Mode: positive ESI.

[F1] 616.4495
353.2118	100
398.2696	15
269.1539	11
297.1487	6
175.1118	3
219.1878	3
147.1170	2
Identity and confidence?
Formula candidates: C37H63NO4P+ (score 0.31, explains 100%). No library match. Retention 8.5 min.

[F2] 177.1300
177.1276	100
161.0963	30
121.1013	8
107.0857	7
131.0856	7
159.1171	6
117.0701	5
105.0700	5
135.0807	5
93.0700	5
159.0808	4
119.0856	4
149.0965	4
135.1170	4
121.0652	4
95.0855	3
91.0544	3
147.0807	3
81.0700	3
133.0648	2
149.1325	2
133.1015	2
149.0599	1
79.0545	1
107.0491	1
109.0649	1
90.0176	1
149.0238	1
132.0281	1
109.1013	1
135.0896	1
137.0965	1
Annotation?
No formula scored well. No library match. Retention 8.8 min.

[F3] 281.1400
249.1123	100	C14H17O4+ (loss of CH4O)
281.1386	75	C15H21O5+ precursor
203.1067	33	C13H15O2+ (loss of C2H6O3)
239.1278	29	C13H19O4+ (loss of C2H2O)
207.1016	26	C12H15O3+ (loss of C3H6O2)
205.1225	15	C13H17O2+ (loss of C2H4O3)
187.0753	4	C12H11O2+ (loss of C3H10O3)
263.1062	4
249.0590	3
175.1119	3
95.0855	3
133.1011	2
189.0908	2
263.1648	2
105.0700	2
147.0441	2
179.1069	2
107.0856	2
119.0855	2
81.0700	2
What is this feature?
Ion C15H21O5+, likely [M+H]+ of C15H20O5; structure open. Retention 8.9 min.

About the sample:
Source given for the study: environmental samples
Mass spectrometer: Q Exactive
Sample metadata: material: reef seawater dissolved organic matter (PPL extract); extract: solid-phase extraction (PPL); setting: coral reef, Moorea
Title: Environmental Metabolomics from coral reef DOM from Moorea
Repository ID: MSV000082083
